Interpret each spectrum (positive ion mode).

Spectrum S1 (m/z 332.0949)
strong (>30%): 332.0951 [C11H19NNaO9+ precursor] 314.0836 191.1796 135.1169 95.0859 [C7H11+] 91.0547 [C7H7+]
medium (5-30%): 330.1955 315.0873 291.8643 286.8592 274.0921 [C11H16NO7+ (H3NaO2 lost)] 207.1241 165.1135 153.1275 124.0873 121.1013 [C9H13+] 109.1015 [C8H13+] 107.0859 [C8H11+] 97.0649 [C6H9O+] 93.0702 [C7H9+] 83.0860 [C6H11+] 81.0703 [C6H9+] 69.0707 [C5H9+] 67.0549 [C5H7+] 59.0500 [C3H7O+] 58.0658 [C3H8N+] 57.0706 [C4H9+]
weak (<5%): 305.1273 268.8475 217.8105 209.1910 192.1815 149.1320 83.0611 70.0657 [C4H8N+] 55.0550 [C4H7+]
Which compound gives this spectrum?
Tentative composition C11H19NNaO9+. This spectrum alone may not be enough to confirm it. Elutes at 216 s.
Ranked candidates for C11H19NO9 [M+Na]+: N-acetylneuraminate, CC(=O)NC1C(O)CC(O)(C(=O)O)OC1C(O)C(O)CO: 24%; CC(O)C(O)C1OC(O)(C(=O)O)CC(O)C1NC(=O)CO: 4%; not listed: 72%

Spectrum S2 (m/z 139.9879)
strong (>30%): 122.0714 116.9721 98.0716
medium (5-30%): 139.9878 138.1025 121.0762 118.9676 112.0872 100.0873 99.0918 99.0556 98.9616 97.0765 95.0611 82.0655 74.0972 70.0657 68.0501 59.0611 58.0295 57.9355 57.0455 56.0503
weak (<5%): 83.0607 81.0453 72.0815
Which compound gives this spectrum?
No formula scored well. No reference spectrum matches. Elutes at 218 s.

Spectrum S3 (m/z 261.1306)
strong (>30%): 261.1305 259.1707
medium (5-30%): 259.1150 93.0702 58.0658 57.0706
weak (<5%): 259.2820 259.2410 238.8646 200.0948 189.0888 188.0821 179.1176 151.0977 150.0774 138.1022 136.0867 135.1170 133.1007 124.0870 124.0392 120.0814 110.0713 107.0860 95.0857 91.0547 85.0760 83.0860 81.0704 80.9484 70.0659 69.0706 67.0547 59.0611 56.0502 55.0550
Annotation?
Ion formula C10H22NaO6+; adduct and structure open. This ion alone may not settle the call. Elutes at 218 s.

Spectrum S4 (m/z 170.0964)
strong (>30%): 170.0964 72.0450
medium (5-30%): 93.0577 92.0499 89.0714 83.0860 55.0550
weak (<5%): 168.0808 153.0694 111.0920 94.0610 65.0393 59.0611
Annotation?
Ion formula C12H12N+; adduct and structure open. Elutes at 218 s.

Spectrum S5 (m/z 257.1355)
strong (>30%): 257.1357 [C11H22NaO5+ precursor] 239.1573 57.0707 [C4H9+]
medium (5-30%): 240.1592 195.1381 135.1169 [C10H15+] 133.0859 [C6H13O3+] 121.1011 [C9H13+] 109.1011 [C8H13+] 102.0920 97.1015 [C7H13+] 95.0858 [C7H11+] 93.0703 [C7H9+] 89.0602 [C4H9O2+] 88.0761 83.0861 [C6H11+] 81.0704 [C6H9+] 79.0551 [C6H7+] 74.0606 72.0815 71.0861 [C5H11+] 69.0705 [C5H9+] 67.0547 [C5H7+] 58.0658 55.0549 [C4H7+]
weak (<5%): 230.2486 216.1234 214.1082 173.0819 154.0559 149.0815 [C6H13O4+] 124.0864 121.0286 85.1014 [C6H13+] 71.0497 [C4H7O+] 70.0656
What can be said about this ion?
Tentative composition C11H22NaO5+. Elutes at 219 s.

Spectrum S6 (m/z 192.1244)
strong (>30%): 192.1247 [C9H14N5+ precursor] 151.0979 [C7H11N4+ (C2H3N lost)] 150.1026 [C8H12N3+ (CH2N2 lost)] 149.0823 [C7H9N4+ (C2H5N lost)] 135.0442 110.0716 [C5H8N3+ (C4H6N2 lost)] 109.0763 [C6H9N2+ (C3H5N3 lost)] 58.0659 [C3H8N+]
medium (5-30%): 175.0981 [C9H11N4+ (NH3 lost)] 148.0867 [C8H10N3+ (CH4N2 lost)] 136.0870 [C7H10N3+ (C2H4N2 lost)] 135.1168 134.0713 [C7H8N3+ (C2H6N2 lost)] 133.0648 125.0823 [C5H9N4+ (C4H5N lost)] 124.0870 [C6H10N3+ (C3H4N2 lost)] 122.0715 [C6H8N3+ (C3H6N2 lost)] 121.1013 119.0495 112.0872 [C5H10N3+ (C4H4N2 lost)] 111.0920 [C6H11N2+ (C3H3N3 lost)] 111.0798 108.0562 [C5H6N3+ (C4H8N2 lost)] 107.0857 107.0607 [C6H7N2+ (C3H7N3 lost)] 107.0498 105.0704 95.0609 [C5H7N2+ (C4H7N3 lost)] 93.0701 83.0609 [C4H7N2+] 81.0452 [C4H5N2+] 70.0657 [C4H8N+] 68.0501 [C4H6N+] 59.0611 [C2H7N2+] 59.0499 56.0502 [C3H6N+]
Best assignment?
Tentative composition C9H14N5+. Elutes at 219 s.

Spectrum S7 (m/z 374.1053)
strong (>30%): 374.1056 [C13H21NNaO10+ precursor] 372.2437 356.0949 [C13H19NNaO9+ (H2O lost)]
medium (5-30%): 372.3457 357.0946 356.2084 327.2019 316.1012 [C11H19NNaO8+ (C2H2O2 lost)] 314.0834 296.0740 [C11H15NNaO7+ (C2H6O3 lost)] 283.2624 279.2641 268.0980 255.2324 178.0486 135.1168 [C10H15+] 109.1015 [C8H13+] 95.0861 [C7H11+] 90.9770 89.0600 [C4H9O2+] 88.0760 [C4H10NO+] 81.0703 [C6H9+] 73.0289 [C3H5O2+] 71.0861 70.0819 70.0657 [C4H8N+] 69.0704 [C5H9+] 60.0814 [C3H10N+] 59.0609 57.0706 [C4H9+] 55.0549 [C4H7+]
weak (<5%): 253.0684 [C10H14NaO6+] 191.1801 177.1121 [C8H17O4+] 59.0581
Identity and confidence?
Likely formula C13H21NO10 ([M+Na]+, ion C13H21NNaO10+). Likely class: Organooxygen compounds. This ion alone may not settle the call. Elutes at 220 s.

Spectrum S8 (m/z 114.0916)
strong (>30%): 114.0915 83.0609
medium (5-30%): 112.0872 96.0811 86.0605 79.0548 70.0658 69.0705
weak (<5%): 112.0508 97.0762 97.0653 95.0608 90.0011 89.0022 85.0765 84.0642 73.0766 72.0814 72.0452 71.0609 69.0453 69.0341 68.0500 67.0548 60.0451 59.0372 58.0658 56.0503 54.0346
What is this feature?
Likely formula C6H11NO ([M+H]+, ion C6H12NO+). Elutes at 220 s.

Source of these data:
Organism or sample type: Mus musculus
Acquired on: Q Exactive
Preparation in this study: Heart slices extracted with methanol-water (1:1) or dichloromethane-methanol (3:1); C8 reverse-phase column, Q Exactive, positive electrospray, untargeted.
Method: C8 column, positive mode, Q Exactive
Run type: standard
Project: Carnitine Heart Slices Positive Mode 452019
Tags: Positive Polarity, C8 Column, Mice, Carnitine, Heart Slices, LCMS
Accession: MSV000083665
